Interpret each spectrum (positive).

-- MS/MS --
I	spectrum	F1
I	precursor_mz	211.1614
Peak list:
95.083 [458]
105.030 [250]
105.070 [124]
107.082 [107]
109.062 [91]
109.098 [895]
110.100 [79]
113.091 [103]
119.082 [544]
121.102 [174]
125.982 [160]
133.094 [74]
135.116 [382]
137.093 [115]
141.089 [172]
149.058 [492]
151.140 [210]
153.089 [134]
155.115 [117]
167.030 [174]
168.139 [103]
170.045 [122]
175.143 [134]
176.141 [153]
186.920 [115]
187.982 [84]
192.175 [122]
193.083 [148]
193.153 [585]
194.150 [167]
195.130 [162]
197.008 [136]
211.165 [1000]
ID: Neutral losses: C2H4O2 to 151.140. Retention 3.6 min.

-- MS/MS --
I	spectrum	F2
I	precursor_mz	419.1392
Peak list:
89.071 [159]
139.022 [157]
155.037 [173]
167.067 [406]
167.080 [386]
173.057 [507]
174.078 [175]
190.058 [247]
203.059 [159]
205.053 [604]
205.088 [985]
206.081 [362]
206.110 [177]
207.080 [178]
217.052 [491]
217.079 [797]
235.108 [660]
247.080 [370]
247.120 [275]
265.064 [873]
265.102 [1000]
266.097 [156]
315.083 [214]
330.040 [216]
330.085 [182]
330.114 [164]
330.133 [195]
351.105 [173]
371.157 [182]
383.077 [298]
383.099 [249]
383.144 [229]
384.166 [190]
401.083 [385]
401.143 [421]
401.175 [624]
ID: Tentative formulas, best first: C21H21F2N2O5+ (81% of fragment height). The first would be C21H20F2N2O5 as [M+H]+. Under C21H21F2N2O5+: fragments: 330.133 C18H20NO5+, 315.083 C18H13F2O3+, 217.079 C9H11F2N2O2+, 205.088 C9H14FO4+, 173.057 C3H10FN2O5+, 167.080 C8H11N2O2+, 89.071 C3H9N2O+. Retention 3.6 min.

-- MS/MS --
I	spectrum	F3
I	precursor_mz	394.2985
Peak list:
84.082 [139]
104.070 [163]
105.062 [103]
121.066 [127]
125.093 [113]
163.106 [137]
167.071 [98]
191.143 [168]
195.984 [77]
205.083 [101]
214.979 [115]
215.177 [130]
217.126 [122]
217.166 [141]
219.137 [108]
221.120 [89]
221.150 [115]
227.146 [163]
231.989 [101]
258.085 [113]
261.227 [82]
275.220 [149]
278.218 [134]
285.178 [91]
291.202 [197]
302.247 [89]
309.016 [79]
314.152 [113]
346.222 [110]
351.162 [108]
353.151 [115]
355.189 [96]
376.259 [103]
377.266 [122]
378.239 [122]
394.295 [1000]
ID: Low-mass fragments fit 121.066 C8H9O+, 104.070 C4H10NO2+, 84.082 C5H10N+. Commonly read as 84.082 (lysine or pipecolate immonium), though other structures fit. Retention 4.7 min.

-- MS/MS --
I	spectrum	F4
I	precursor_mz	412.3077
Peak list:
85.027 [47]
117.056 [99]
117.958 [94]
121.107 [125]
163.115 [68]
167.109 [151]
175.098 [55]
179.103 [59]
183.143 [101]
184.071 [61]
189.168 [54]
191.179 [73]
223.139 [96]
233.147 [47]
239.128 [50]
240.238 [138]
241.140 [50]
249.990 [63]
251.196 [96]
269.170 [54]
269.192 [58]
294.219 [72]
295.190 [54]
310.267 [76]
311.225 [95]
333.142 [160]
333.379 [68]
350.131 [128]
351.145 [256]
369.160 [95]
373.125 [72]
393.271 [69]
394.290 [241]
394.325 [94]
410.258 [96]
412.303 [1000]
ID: Ion formula probably C23H42NO5+. This scan alone may not settle the call. Some main peaks are unassigned, so the spectrum may be mixed. Retention 4.8 min.

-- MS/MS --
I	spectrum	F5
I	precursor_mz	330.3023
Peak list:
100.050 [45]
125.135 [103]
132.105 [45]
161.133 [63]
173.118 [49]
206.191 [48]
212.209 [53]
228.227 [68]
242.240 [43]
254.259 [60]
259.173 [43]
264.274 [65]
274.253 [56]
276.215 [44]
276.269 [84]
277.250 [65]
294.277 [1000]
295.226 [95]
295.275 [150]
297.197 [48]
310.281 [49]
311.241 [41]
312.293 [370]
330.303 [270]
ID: Ion formula probably C19H40NO3+. This scan alone may not settle the call. Retention 5.1 min.
Assigned peaks: 161.133: C12H17+; 173.118: C9H17O3+; 276.269: C19H34N+ (3 H2O lost); 277.250: C19H33O+ (2 H2O + NH3 lost); 294.277: C19H36NO+ (2 H2O lost); 330.303: C19H40NO3+ precursor

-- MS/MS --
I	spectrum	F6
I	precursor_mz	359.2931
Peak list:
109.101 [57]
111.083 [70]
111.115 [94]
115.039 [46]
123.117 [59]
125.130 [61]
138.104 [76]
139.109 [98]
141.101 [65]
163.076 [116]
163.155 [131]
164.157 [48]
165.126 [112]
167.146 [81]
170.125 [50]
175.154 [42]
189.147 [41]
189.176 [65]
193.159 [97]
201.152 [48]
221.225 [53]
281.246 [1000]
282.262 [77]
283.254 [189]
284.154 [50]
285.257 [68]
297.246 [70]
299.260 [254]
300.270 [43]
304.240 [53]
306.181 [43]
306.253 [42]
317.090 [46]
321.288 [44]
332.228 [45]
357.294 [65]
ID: Tentative formulas, best first: C24H39O2+ (45% of fragment height). Under C24H39O2+: fragment formulas: 285.257 C21H33+, 281.246 C18H33O2+, 221.225 C16H29+, 193.159 C13H21O+, 165.126 C11H17O+, 163.076 C10H11O2+, 123.117 C9H15+, 111.115 C8H15+, 109.101 C8H13+. Neutral losses: C6H6 to 281.246. Retention 6.5 min.

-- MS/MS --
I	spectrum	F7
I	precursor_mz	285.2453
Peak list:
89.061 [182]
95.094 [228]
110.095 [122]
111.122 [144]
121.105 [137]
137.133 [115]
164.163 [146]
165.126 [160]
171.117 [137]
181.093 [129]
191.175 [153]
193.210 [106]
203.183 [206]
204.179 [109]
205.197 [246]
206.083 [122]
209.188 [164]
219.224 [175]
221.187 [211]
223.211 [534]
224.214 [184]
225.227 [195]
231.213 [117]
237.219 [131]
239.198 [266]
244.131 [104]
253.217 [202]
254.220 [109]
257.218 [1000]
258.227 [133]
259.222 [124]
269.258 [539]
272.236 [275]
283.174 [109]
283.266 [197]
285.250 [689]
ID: Neutral losses: 3 H2O to 231.213. Low-mass fragments fit 137.133 C10H17+. Retention 6.9 min.

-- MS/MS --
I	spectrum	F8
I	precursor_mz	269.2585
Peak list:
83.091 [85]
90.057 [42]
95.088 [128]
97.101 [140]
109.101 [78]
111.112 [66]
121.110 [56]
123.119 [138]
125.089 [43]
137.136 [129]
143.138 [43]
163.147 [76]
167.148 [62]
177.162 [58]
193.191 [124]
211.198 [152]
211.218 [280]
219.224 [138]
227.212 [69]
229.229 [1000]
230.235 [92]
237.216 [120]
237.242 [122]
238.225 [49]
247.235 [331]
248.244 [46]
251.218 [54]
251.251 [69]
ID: Likely formula C16H32N2O ([M+H]+, ion C16H33N2O+). Retention 6.9 min.

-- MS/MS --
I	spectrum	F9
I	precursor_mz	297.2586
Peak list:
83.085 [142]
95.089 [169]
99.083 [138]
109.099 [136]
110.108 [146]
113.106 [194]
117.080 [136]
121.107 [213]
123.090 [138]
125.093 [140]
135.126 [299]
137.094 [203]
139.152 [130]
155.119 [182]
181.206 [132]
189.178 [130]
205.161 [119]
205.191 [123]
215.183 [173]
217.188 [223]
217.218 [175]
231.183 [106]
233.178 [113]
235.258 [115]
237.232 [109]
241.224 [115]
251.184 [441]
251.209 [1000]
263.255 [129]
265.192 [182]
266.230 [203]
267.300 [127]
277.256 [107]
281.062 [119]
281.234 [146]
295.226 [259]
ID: Low-mass fragments fit 83.085 C6H11+. Retention 6.9 min.

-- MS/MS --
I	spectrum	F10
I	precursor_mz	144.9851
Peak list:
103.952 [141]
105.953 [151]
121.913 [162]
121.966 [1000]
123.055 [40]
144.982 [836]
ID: Reads as inorganic or metal-containing ion. Retention 9.5 min.

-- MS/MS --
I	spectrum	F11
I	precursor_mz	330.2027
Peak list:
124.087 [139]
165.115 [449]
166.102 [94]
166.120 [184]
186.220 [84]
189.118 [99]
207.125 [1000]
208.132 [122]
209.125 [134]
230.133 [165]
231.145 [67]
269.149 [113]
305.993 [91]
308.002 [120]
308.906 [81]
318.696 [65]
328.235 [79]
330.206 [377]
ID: Tentative formulas, best first: C15H28N3O5+ (54% of fragment height). Retention 9.9 min.

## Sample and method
Organism: Homo sapiens
Mass spectrometer: maXis
Preparation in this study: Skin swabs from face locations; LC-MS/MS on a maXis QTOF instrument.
Material: facial skin swab
Time: day 1, 8 hours after first use
Treatment: Colgate facial cleanser
Study: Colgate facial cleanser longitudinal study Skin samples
